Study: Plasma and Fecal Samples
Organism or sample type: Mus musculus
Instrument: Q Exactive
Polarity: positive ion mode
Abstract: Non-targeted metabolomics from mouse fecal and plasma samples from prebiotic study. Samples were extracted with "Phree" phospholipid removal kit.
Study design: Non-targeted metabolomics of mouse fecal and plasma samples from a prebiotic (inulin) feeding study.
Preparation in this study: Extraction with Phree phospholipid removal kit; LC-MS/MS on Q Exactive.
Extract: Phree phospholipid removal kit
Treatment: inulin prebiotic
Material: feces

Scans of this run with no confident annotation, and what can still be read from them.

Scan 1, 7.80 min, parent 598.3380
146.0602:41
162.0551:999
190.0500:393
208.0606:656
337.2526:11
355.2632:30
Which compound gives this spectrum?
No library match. Tentative formulas, best first: C34H48NO8+ 0.82; C27H53NO11P+ 0.10. Under C34H48NO8+: assigned ions: 208.0606 C10H10NO4+, 190.0500 C10H8NO3+, 162.0551 C9H8NO2+, 146.0602 C9H8NO+.

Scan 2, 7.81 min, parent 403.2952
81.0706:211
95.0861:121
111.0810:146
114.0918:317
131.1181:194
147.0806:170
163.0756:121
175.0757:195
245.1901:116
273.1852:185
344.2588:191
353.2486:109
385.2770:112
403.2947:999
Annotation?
Tentative composition C24H39N2O3+. Another ion of the same compound would help confirm this.
Fragment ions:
- 403.2947 = precursor
- 344.2588 = C22H34NO2+
- 273.1852 = C18H25O2+
- 245.1901 = C17H25O+
- 175.0757 = C11H11O2+
- 163.0756 = C10H11O2+
- 147.0806 = C10H11O+
- 131.1181 = C6H15N2O+
- 114.0918 = C6H12NO+
- 111.0810 = C7H11O+
- 95.0861 = C7H11+
- 81.0706 = C6H9+

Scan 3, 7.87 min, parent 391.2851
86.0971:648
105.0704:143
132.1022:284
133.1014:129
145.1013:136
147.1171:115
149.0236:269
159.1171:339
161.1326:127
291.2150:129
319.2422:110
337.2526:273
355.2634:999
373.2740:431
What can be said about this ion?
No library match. No formula scored well. Losses from the precursor: H2O to 373.2740, 2 H2O to 355.2634, 3 H2O to 337.2526. By mass alone: 161.1326 C12H17+, 159.1171 C12H15+, 147.1171 C11H15+, 145.1013 C11H13+, 133.1014 C10H13+, 132.1022 C6H14NO2+, 105.0704 C8H9+, 86.0971 C5H12N+.

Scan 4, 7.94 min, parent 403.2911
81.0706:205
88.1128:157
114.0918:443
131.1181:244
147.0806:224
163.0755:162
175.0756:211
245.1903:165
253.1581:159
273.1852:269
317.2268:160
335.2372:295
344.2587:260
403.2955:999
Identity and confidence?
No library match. No formula scored well. By mass alone: 131.1181 C6H15N2O+, 114.0918 C6H12NO+, 88.1128 C5H14N+, 81.0706 C6H9+.

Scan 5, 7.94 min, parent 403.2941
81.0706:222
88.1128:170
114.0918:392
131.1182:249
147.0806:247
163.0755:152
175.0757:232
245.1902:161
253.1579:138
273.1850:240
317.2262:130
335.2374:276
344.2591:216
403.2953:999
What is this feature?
Tentative composition C24H39N2O3+. Another ion of the same compound would help confirm this.
Fragment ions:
- 403.2953 = precursor
- 344.2591 = C22H34NO2+
- 273.1850 = C18H25O2+
- 245.1902 = C17H25O+
- 175.0757 = C11H11O2+
- 163.0755 = C10H11O2+
- 147.0806 = C10H11O+
- 131.1182 = C6H15N2O+
- 114.0918 = C6H12NO+
- 88.1128 = C5H14N+
- 81.0706 = C6H9+

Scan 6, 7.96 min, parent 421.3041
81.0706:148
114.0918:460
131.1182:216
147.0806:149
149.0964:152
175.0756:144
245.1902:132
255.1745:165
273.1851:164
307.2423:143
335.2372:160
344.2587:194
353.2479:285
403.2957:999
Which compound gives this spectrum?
C24H41N2O4+; most likely C24H40N2O4 as [M+H]+. No structure assigned.
Fragment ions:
- 403.2957 = C24H39N2O3+
- 344.2587 = C22H34NO2+
- 307.2423 = C23H31+
- 273.1851 = C18H25O2+
- 245.1902 = C17H25O+
- 175.0756 = C11H11O2+
- 149.0964 = C10H13O+
- 147.0806 = C10H11O+
- 131.1182 = C6H15N2O+
- 114.0918 = C6H12NO+
- 81.0706 = C6H9+

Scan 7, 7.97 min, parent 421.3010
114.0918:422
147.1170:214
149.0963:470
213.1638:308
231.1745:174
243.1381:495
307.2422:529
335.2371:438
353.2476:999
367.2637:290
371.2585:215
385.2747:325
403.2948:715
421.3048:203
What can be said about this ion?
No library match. No formula scored well. By mass alone: 147.1170 C11H15+, 114.0918 C6H12NO+.

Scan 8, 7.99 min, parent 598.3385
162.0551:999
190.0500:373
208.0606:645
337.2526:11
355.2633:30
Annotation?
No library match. Tentative formulas, best first: C34H48NO8+ 0.77. Under C34H48NO8+: assigned ions: 208.0606 C10H10NO4+, 190.0500 C10H8NO3+, 162.0551 C9H8NO2+.

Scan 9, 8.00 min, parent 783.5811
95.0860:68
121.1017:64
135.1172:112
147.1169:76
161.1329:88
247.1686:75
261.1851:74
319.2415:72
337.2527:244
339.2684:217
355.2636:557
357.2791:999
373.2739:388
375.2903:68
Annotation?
Tentative composition C48H79O8+.
Fragment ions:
- 375.2903 = C24H39O3+
- 373.2739 = C24H37O3+
- 357.2791 = C24H37O2+
- 355.2636 = C24H35O2+
- 339.2684 = C24H35O+
- 337.2527 = C24H33O+
- 319.2415 = C24H31+
- 261.1851 = C17H25O2+
- 247.1686 = C16H23O2+
- 161.1329 = C12H17+
- 147.1169 = C11H15+
- 135.1172 = C10H15+
- 121.1017 = C9H13+
- 95.0860 = C7H11+
Possible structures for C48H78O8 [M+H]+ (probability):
- CC(CCC(=O)O)C1CCC2C3C(O)CC4CC(OC(=O)CCC(C)C5CCC6C7C(O)CC8CC(O)CCC8(C)C7CC(O)C56C)CCC4(C)C3CCC12C, p=8%
- CC(CCC(=O)OC1CCC2(C)C(C1)CC(O)C1C2CC(O)C2(C)C(C(C)CCC(=O)O)CCC12)C1CCC2C3CCC4CC(O)CCC4(C)C3CC(O)C12C, p=3%
- not listed, p=89%

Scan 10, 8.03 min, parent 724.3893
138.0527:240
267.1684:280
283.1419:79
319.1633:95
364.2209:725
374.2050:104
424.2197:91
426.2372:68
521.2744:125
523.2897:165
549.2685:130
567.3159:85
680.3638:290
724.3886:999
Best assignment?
Tentative composition C36H55N5NaO9+. Another ion of the same compound would help confirm this.
Fragment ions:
- 724.3886 = precursor
- 567.3159 = C29H44N4NaO6+
- 549.2685 = C28H38N4NaO6+
- 267.1684 = C12H24N2NaO3+
- 138.0527 = C5H9NNaO2+

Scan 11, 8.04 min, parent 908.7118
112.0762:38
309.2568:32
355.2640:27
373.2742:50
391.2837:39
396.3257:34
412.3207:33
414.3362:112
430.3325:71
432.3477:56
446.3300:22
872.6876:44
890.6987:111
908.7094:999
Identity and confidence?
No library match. No formula scored well. By mass alone: 112.0762 C6H10NO+.

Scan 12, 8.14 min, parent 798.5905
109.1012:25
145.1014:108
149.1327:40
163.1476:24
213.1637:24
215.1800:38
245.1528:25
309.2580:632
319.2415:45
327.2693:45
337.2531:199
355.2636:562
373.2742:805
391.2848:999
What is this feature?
[2M+NH4]+ of C24H38O4; probably 12-Ketolithocholic acid, CC(CCC(=O)O)C1CCC2C3CCC4CC(O)CCC4(C)C3CC(=O)C12C or a near isomer. Another ion of the same compound would help confirm this.
Fragment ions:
- 391.2848 = C24H39O4+
- 373.2742 = C24H37O3+
- 355.2636 = C24H35O2+
- 337.2531 = C24H33O+
- 327.2693 = C23H35O+
- 319.2415 = C24H31+
- 309.2580 = C23H33+
- 145.1014 = C11H13+

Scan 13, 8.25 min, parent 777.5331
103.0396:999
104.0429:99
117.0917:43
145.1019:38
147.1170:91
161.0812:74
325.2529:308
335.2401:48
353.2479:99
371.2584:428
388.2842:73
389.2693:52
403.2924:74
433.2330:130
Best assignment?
Tentative composition C48H73O8+. Another ion of the same compound would help confirm this.
Fragment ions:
- 389.2693 = C24H37O4+
- 371.2584 = C24H35O3+
- 353.2479 = C24H33O2+
- 325.2529 = C23H33O+
- 161.0812 = C7H13O4+
- 147.1170 = C11H15+
- 117.0917 = C6H13O2+
- 103.0396 = C4H7O3+

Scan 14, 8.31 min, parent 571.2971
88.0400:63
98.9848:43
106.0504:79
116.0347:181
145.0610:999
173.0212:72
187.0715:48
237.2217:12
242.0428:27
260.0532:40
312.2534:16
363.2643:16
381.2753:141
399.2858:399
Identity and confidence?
Tentative composition C24H48N2O11P+.
Fragment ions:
- 399.2858 = C21H39N2O5+
- 381.2753 = C21H37N2O4+
- 187.0715 = C7H11N2O4+
- 173.0212 = C3H10O6P+
- 145.0610 = C5H9N2O3+
- 116.0347 = C4H6NO3+
- 106.0504 = C3H8NO3+
- 98.9848 = H4O4P+
- 88.0400 = C3H6NO2+

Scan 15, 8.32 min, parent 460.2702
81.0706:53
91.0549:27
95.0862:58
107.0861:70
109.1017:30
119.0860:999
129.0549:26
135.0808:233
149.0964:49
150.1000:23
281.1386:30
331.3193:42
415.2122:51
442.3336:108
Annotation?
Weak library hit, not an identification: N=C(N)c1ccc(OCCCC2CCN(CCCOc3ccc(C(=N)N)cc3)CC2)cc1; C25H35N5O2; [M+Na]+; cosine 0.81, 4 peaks. Tentative formulas, best first: C26H38NO6+ 0.71. Under C26H38NO6+: fragments: 415.2122 C24H31O6+, 149.0964 C10H13O+, 135.0808 C9H11O+, 119.0860 C9H11+, 107.0861 C8H11+, 95.0862 C7H11+, 81.0706 C6H9+.

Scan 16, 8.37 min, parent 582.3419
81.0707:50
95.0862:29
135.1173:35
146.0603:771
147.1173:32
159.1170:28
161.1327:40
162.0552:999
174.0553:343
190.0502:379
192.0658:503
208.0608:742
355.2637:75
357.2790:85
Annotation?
C34H48NO7+; most likely C34H47NO7 as [M+H]+. No structure assigned. A better scan would help confirm this.
Fragment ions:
- 357.2790 = C24H37O2+
- 355.2637 = C24H35O2+
- 208.0608 = C10H10NO4+
- 192.0658 = C10H10NO3+
- 190.0502 = C10H8NO3+
- 174.0553 = C10H8NO2+
- 162.0552 = C9H8NO2+
- 161.1327 = C12H17+
- 146.0603 = C9H8NO+
- 81.0707 = C6H9+
Possible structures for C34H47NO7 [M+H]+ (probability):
- CC(CCC(=O)O)C1CCC2C3C(O)CC4CC(OC(=O)CC5C(=O)Nc6ccccc65)CCC4(C)C3CC(O)C12C (in silico), p=13%
- not listed, p=87%

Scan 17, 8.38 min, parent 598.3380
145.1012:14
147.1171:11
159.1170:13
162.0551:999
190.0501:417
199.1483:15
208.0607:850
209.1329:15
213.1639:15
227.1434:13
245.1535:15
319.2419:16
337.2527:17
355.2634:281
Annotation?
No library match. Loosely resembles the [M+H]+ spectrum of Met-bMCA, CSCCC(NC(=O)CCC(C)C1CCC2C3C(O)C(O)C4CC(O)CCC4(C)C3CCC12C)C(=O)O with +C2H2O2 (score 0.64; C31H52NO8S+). Tentative formulas, best first: C34H48NO8+ 0.81; C27H53NO11P+ 0.09. Under C34H48NO8+: peaks explained: 355.2634 C24H35O2+, 208.0607 C10H10NO4+, 190.0501 C10H8NO3+, 162.0551 C9H8NO2+.

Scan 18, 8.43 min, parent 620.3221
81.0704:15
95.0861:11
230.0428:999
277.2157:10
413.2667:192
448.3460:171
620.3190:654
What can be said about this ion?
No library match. Tentative formulas, best first: C29H51NO11P+ 0.17.

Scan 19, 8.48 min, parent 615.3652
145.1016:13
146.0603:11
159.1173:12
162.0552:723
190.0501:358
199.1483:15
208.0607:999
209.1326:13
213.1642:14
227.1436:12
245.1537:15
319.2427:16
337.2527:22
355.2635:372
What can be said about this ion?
Tentative composition C34H51N2O8+.
Fragment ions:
- 355.2635 = C24H35O2+
- 208.0607 = C10H10NO4+
- 190.0501 = C10H8NO3+
- 162.0552 = C9H8NO2+

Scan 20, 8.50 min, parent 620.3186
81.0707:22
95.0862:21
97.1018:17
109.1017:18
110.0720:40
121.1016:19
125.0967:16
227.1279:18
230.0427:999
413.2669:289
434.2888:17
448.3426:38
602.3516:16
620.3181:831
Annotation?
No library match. Tentative formulas, best first: C29H51NO11P+ 0.15; C31H46N3O10+ 0.08.

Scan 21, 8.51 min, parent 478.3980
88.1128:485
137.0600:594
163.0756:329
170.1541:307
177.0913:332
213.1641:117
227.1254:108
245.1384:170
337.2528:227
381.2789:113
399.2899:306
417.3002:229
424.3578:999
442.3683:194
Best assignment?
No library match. No formula scored well. By mass alone: 88.1128 C5H14N+.

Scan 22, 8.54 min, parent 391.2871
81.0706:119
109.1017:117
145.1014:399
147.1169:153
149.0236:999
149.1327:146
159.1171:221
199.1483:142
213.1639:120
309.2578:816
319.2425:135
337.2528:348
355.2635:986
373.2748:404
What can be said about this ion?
[M+H]+ of C24H38O4; probably 12-Ketolithocholic acid, CC(CCC(=O)O)C1CCC2C3CCC4CC(O)CCC4(C)C3CC(=O)C12C or a near isomer.
Fragment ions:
- 373.2748 = C24H37O3+
- 355.2635 = C24H35O2+
- 337.2528 = C24H33O+
- 319.2425 = C24H31+
- 309.2578 = C23H33+
- 213.1639 = C16H21+
- 199.1483 = C15H19+
- 159.1171 = C12H15+
- 149.1327 = C11H17+
- 149.0236 = C8H5O3+
- 147.1169 = C11H15+
- 145.1014 = C11H13+
- 109.1017 = C8H13+
- 81.0706 = C6H9+
Possible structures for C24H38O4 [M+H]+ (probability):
- 12-Ketolithocholic acid, CC(CCC(=O)O)C1CCC2C3CCC4CC(O)CCC4(C)C3CC(=O)C12C, p=20%
- 3beta-Hydroxy-11-oxo-5beta-cholan-24-oic Acid, CC(CCC(=O)O)C1CCC2C3CCC4CC(O)CCC4(C)C3C(=O)CC12C, p=12%
- 3alpha,7beta-Dihydroxy-5beta-chol-22-en-24-oic Acid, CC(C=CC(=O)O)C1CCC2C3C(O)CC4CC(O)CCC4(C)C3CCC12C, p=6%
- 7beta-Hydroxy-12-oxo-5beta-cholan-24-oic Acid, CC(CCC(=O)O)C1CCC2C3C(O)CC4CCCCC4(C)C3CC(=O)C12C, p=5%
- not listed, p=57%

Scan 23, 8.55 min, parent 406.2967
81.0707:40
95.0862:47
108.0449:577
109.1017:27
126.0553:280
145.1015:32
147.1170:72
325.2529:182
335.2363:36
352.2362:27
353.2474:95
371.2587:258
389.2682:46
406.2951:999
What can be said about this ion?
Tentative composition C24H40NO4+. A better scan would help confirm this.
Fragment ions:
- 406.2951 = precursor
- 389.2682 = C24H37O4+
- 371.2587 = C24H35O3+
- 353.2474 = C24H33O2+
- 335.2363 = C24H31O+
- 325.2529 = C23H33O+
- 147.1170 = C11H15+
- 145.1015 = C11H13+
- 126.0553 = C6H8NO2+
- 109.1017 = C8H13+
- 108.0449 = C6H6NO+
- 95.0862 = C7H11+
- 81.0707 = C6H9+

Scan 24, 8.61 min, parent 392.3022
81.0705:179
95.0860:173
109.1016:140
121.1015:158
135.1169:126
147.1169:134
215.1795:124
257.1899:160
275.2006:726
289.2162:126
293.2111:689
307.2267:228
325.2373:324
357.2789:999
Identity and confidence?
C20H42NO6+; most likely C20H38O6 as [M+NH4]+. No structure assigned.
Fragment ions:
- 325.2373 = C19H33O4+
- 307.2267 = C19H31O3+
- 293.2111 = C18H29O3+
- 289.2162 = C19H29O2+
- 275.2006 = C18H27O2+
- 215.1795 = C16H23+
- 147.1169 = C11H15+
- 135.1169 = C10H15+
- 121.1015 = C9H13+
- 109.1016 = C8H13+
- 95.0860 = C7H11+
- 81.0705 = C6H9+
Possible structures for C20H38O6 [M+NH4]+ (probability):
- COC(CCCCCCCC(=O)O)C(CCCCCCCC(=O)O)OC (in silico), p=10%
- Dimethyl (+/-)-phloionate, COC(=O)CCCCCCCC(O)C(O)CCCCCCCC(=O)OC, p=3%
- not listed, p=87%

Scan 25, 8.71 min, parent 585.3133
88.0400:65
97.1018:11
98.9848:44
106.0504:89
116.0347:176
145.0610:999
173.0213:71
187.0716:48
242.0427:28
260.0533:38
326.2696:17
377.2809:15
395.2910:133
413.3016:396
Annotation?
Tentative composition C25H50N2O11P+. A better scan would help confirm this.
Fragment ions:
- 187.0716 = C7H11N2O4+
- 173.0213 = C3H10O6P+
- 145.0610 = C5H9N2O3+
- 116.0347 = C4H6NO3+
- 106.0504 = C3H8NO3+
- 98.9848 = H4O4P+
- 88.0400 = C3H6NO2+
Possible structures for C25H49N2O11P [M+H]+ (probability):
- CC(C)CCCCCCCCCCCC(O)CC(=O)NCC(=O)NC(COP(=O)(O)OCC(O)CO)C(=O)O (in silico), p=10%
- not listed, p=90%

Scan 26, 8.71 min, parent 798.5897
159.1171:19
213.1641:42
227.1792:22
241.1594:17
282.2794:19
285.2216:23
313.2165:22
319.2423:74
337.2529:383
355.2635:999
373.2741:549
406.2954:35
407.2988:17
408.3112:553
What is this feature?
Tentatively 7alpha-hydroxy-3-oxo-5beta-cholan-24-oate, CC(CCC(=O)O)C1CCC2C3C(O)CC4CC(=O)CCC4(C)C3CCC12C or a related isomer (C24H38O4, [2M+NH4]+). Another ion of the same compound would help confirm this.
Fragment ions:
- 408.3112 = C24H42NO4+
- 373.2741 = C24H37O3+
- 355.2635 = C24H35O2+
- 337.2529 = C24H33O+
- 319.2423 = C24H31+
- 213.1641 = C16H21+

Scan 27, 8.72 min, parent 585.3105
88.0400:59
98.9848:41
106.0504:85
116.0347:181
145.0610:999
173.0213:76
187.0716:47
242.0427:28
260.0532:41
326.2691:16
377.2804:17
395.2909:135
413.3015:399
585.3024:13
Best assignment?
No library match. No formula scored well. By mass alone: 145.0610 C5H9N2O3+, 116.0347 C4H6NO3+, 106.0504 C3H8NO3+, 88.0400 C3H6NO2+.

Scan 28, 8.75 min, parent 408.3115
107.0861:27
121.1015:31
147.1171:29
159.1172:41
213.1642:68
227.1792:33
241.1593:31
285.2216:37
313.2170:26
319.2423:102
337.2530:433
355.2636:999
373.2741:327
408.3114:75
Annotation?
[M+NH4]+ of C24H38O4; probably 7alpha-hydroxy-3-oxo-5beta-cholan-24-oate, CC(CCC(=O)O)C1CCC2C3C(O)CC4CC(=O)CCC4(C)C3CCC12C or a near isomer.
Fragment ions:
- 408.3114 = precursor
- 373.2741 = C24H37O3+
- 355.2636 = C24H35O2+
- 337.2530 = C24H33O+
- 319.2423 = C24H31+
- 213.1642 = C16H21+
- 159.1172 = C12H15+
Possible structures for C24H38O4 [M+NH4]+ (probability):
- 12alpha-hydroxy-3-oxo-5beta-cholan-24-oate, CC(CCC(=O)O)C1CCC2C3CCC4CC(=O)CCC4(C)C3CC(O)C12C, p=28%
- 7alpha-hydroxy-3-oxo-5beta-cholan-24-oate, CC(CCC(=O)O)C1CCC2C3C(O)CC4CC(=O)CCC4(C)C3CCC12C, p=21%
- CC(CCC(=O)O)C1CCC2C3CC(=O)C4CC(O)CCC4(C)C3CCC12C, p=3%
- not listed, p=48%

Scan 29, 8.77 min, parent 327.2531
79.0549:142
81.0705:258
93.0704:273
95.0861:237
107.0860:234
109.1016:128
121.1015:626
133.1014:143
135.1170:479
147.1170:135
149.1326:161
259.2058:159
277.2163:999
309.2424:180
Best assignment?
C19H35O4+; most likely C19H34O4 as [M+H]+. No structure assigned.
Fragment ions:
- 309.2424 = C19H33O3+
- 277.2163 = C18H29O2+
- 259.2058 = C18H27O+
- 149.1326 = C11H17+
- 147.1170 = C11H15+
- 135.1170 = C10H15+
- 133.1014 = C10H13+
- 121.1015 = C9H13+
- 109.1016 = C8H13+
- 107.0860 = C8H11+
- 95.0861 = C7H11+
- 93.0704 = C7H9+
- 81.0705 = C6H9+
- 79.0549 = C6H7+
